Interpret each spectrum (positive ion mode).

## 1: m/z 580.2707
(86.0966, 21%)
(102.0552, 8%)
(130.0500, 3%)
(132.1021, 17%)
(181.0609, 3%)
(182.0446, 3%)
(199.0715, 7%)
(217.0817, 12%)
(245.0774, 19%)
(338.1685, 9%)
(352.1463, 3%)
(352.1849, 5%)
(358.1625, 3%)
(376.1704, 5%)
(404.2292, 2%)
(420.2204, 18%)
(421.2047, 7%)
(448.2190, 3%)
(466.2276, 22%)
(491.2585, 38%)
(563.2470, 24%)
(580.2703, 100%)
Best ion formula, uncertain: C23H39N7NaO9+. This scan alone may not settle the call. Confidence 0.89. Observed at 1.0 min.

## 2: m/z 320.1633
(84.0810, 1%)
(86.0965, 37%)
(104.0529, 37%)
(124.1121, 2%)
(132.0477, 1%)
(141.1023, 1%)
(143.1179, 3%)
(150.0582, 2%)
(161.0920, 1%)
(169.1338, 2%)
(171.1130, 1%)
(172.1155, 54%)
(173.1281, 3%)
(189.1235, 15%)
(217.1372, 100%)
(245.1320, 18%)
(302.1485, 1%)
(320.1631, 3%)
Tentatively Met-Leu-Gly, CSCCC(N)C(=O)NC(CC(C)C)C(=O)NCC(=O)O or a related isomer (C13H25N3O4S, [M+H]+). Class: Carboxylic acids and derivatives. Confidence 0.51. Observed at 1.2 min.
Candidates for C13H25N3O4S [M+H]+, with the chance of each: Met-Leu-Gly, CSCCC(N)C(=O)NC(CC(C)C)C(=O)NCC(=O)O: 0.19 | Met-Ile-Gly, CCC(C)C(NC(=O)C(N)CCSC)C(=O)NCC(=O)O: 0.11 | none of these: 0.70

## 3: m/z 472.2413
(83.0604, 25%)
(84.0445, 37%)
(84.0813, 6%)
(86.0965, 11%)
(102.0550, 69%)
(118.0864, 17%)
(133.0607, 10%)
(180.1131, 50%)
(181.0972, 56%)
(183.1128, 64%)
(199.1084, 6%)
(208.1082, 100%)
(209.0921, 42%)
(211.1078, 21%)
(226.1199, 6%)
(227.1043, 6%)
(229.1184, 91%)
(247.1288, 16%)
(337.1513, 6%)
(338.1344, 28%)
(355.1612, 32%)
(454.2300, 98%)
C20H34N5O8+; most likely C20H33N5O8 as [M+H]+. No structure assigned. Confidence 0.72. Observed at 1.0 min.
Candidates for C20H33N5O8 [M+H]+, with the chance of each: CC(C)C(NC(=O)C(CCC(=O)O)NC(=O)C1CCCN1C(=O)C(N)CCC(N)=O)C(=O)O (in silico): 0.13 | CC(C)C(NC(=O)C(CCC(=O)O)NC(=O)C(CCC(N)=O)NC(=O)C1CCCN1)C(=O)O (in silico): 0.03 | none of these: 0.84

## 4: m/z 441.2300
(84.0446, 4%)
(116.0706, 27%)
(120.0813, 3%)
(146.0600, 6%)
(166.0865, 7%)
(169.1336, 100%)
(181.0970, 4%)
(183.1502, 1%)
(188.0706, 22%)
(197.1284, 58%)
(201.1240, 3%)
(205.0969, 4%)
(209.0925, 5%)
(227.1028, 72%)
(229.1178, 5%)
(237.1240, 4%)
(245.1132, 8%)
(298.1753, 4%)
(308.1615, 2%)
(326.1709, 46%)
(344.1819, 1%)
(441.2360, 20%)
By mass alone: 169.1336 C9H17N2O+, 166.0865 C9H12NO2+, 116.0706 C5H10NO2+. Observed at 1.1 min.

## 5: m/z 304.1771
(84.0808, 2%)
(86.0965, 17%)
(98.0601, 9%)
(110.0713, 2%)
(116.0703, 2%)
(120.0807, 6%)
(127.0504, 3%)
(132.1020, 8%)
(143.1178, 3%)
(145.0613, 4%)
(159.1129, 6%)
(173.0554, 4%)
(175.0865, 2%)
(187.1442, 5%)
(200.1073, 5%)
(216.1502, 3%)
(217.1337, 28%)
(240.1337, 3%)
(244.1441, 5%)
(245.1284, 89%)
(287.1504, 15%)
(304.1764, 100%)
[M+H]+ of C15H21N5O2; probably N=C(N)NCCCC1NC(=O)C(Cc2ccccc2)NC1=O or a near isomer. Class: Carboxylic acids and derivatives. Confidence 0.72. Observed at 1.0 min.
Candidates for C15H21N5O2 [M+H]+, with the chance of each: N=C(N)NCCCC1NC(=O)C(Cc2ccccc2)NC1=O: 0.72 | none of these: 0.28

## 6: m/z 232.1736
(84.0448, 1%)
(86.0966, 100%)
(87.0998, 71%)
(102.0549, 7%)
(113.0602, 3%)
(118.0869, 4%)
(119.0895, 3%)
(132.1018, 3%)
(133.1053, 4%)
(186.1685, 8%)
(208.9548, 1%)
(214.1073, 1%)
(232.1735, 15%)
C11H23N2O3+; most likely C11H22N2O3 as [M+H]+. No structure assigned. Class: Carboxylic acids and derivatives. What was isolated is the M+1 isotope of that ion. Confidence 0.93. Observed at 1.0 min.

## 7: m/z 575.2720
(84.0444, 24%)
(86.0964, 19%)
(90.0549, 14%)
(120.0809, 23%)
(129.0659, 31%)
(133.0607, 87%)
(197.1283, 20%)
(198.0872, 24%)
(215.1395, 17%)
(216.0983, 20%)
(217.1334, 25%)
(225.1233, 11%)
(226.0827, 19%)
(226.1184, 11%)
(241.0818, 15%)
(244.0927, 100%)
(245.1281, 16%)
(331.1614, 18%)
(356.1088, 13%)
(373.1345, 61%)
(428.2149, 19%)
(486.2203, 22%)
By mass alone: 129.0659 C5H9N2O2+, 120.0809 C8H10N+, 90.0549 C3H8NO2+, 86.0964 C5H12N+, 84.0444 C4H6NO+. Observed at 1.1 min.

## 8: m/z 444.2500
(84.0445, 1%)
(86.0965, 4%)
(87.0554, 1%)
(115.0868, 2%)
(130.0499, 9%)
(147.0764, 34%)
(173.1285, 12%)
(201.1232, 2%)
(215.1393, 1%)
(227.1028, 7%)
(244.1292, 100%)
Ranked ion formulas (unconfirmed): C24H34N3O5+ (score 0.45, explains 100%). By mass alone: 173.1285 C8H17N2O2+, 147.0764 C5H11N2O3+, 130.0499 C5H8NO3+. Observed at 1.1 min.

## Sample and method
The study covers: Pseudomonas, Bacillus
Acquired on: Q Exactive
Run details: medium: LB; time: 24 hours
Title: Pseud Bac timecourse
